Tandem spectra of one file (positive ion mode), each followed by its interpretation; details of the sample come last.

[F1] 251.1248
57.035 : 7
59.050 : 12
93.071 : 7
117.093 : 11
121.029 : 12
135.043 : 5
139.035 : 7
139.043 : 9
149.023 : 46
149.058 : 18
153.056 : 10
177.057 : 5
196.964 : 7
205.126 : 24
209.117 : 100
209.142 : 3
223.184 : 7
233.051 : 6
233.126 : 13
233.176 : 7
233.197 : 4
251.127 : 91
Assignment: Tentative composition C12H20NaO4+. The call may need more than this one scan. Confidence 0.59. tR 0.5 min.
Annotated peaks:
  m/z 59.050 C3H7O+
  m/z 93.071 C7H9+
  m/z 121.029 C7H5O2+
  m/z 135.043 C8H7O2+
  m/z 149.058 C7H10NaO2+
  m/z 153.056 C8H9O3+
  m/z 209.117 C12H17O3+
  m/z 251.127 C12H20NaO4+ (precursor)

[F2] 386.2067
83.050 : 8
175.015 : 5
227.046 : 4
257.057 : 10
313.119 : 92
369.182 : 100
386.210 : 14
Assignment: Tentative composition C19H33NO5P+. Confidence 0.57. tR 0.9 min.
Annotated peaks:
  m/z 83.050 C5H7O+
  m/z 175.015 C6H8O4P+
  m/z 227.046 C10H12O4P+
  m/z 257.057 C11H14O5P+
  m/z 313.119 C15H22O5P+
  m/z 369.182 C19H30O5P+
  m/z 386.210 C19H33NO5P+ (precursor)

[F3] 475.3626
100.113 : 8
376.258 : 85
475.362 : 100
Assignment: Small ions: 100.113 C6H14N+. Candidate ion formulas, none certain: C27H47N4O3+, score 0.13. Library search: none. tR 0.6 min.

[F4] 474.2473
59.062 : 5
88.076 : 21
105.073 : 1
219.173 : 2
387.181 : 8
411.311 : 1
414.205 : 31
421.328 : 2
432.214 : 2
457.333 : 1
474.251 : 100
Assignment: Small ions: 88.076 C4H10NO+. Candidate ion formulas, none certain: C26H36NO7+, score 0.39. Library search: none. tR 0.6 min.

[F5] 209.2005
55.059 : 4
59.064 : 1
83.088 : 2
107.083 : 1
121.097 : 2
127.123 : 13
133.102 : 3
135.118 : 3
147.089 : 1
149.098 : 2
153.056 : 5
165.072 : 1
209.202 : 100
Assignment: Tentative composition C13H25N2+. tR 0.5 min.

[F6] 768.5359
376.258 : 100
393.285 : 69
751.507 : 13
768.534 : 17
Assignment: Tentative composition C42H70N7O6+. Another ion of the same compound would help confirm this. Confidence 0.70. tR 0.6 min.

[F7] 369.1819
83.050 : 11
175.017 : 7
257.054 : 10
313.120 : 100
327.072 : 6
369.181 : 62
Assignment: Tentative composition C21H25N2O4+. This scan alone may not settle the call. Confidence 0.53. tR 0.9 min.
Annotated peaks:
  m/z 257.054 C13H9N2O4+
  m/z 313.120 C17H17N2O4+
  m/z 369.181 C21H25N2O4+ (precursor)

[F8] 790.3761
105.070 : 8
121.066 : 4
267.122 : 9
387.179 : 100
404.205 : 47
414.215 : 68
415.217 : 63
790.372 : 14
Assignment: Tentative composition C44H56NO12+. Another ion of the same compound would help confirm this. Confidence 0.74. tR 0.6 min.
Annotated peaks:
  m/z 105.070 C8H9+
  m/z 121.066 C8H9O+
  m/z 267.122 C14H19O5+
  m/z 387.179 C22H27O6+
  m/z 404.205 C19H32O9+•
  m/z 414.215 C20H32NO8+
  m/z 415.217 C17H35O11+
  m/z 790.372 C44H56NO12+ (precursor)

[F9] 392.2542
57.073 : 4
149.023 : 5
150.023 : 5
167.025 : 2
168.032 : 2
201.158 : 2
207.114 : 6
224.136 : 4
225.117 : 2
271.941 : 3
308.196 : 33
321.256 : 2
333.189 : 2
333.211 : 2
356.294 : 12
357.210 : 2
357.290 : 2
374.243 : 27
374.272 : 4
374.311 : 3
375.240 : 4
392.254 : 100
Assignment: Ion C21H34N3O4+, likely [M+H]+ of C21H33N3O4; structure open. This scan alone may not settle the call. Confidence 0.74. tR 0.8 min.
Annotated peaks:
  m/z 149.023 C8H5O3+
  m/z 207.114 C11H15N2O2+
  m/z 308.196 C16H26N3O3+
  m/z 374.243 C21H32N3O3+
  m/z 392.254 C21H34N3O4+ (precursor)

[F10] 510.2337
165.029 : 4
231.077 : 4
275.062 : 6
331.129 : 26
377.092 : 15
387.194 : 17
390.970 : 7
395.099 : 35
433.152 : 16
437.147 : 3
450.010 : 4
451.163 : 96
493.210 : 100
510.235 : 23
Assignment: Precursor loses NH3 to 493.210, C3H9N to 451.163. Candidate ion formulas, none certain: C29H33N3NaO4+, score 0.14; C25H37ClN3O6+, score 0.11. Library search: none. tR 0.9 min.

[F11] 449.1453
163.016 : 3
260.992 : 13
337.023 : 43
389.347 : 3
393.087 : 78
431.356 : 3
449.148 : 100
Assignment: Precursor loses C4H8 to 393.087. Candidate ion formulas, none certain: C21H26N2O7P+, score 0.35. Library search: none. tR 0.9 min.

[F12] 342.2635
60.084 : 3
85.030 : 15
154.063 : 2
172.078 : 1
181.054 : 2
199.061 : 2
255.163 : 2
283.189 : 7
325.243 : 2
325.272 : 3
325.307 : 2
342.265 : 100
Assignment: Tentative composition C19H36NO4+. tR 0.6 min.

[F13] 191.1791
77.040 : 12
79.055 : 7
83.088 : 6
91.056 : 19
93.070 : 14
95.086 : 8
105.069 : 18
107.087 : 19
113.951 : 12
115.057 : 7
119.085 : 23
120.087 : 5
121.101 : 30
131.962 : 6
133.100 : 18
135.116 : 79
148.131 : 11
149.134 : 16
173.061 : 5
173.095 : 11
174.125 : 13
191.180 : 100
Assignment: Ion formula C14H23+; adduct and structure open. This scan alone may not settle the call. Confidence 0.98. tR 0.9 min.
Annotated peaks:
  m/z 79.055 C6H7+
  m/z 93.070 C7H9+
  m/z 95.086 C7H11+
  m/z 105.069 C8H9+
  m/z 119.085 C9H11+
  m/z 121.101 C9H13+
  m/z 135.116 C10H15+
  m/z 149.134 C11H17+
  m/z 191.180 C14H23+ (precursor)

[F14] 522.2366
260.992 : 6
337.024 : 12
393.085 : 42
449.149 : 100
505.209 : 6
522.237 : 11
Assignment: Candidate ion formulas, none certain: C23H40NO10S+, score 0.47. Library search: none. tR 1.0 min.

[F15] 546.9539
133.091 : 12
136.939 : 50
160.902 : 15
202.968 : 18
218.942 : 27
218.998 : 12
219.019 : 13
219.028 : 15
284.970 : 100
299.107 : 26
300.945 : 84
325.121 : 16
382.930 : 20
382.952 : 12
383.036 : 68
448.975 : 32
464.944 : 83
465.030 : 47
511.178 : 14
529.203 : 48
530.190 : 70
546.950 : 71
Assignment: Likely inorganic or metal-containing ion. This scan alone may not settle the call. Confidence 0.78. tR 0.4 min.

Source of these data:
Organism: Homo sapiens
Study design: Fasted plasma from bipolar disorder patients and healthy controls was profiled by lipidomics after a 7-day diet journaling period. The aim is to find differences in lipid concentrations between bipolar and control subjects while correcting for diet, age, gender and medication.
Run details: clinical group: bipolar disorder (type I); material: fasted plasma; method: positive mode QTOF
Dataset: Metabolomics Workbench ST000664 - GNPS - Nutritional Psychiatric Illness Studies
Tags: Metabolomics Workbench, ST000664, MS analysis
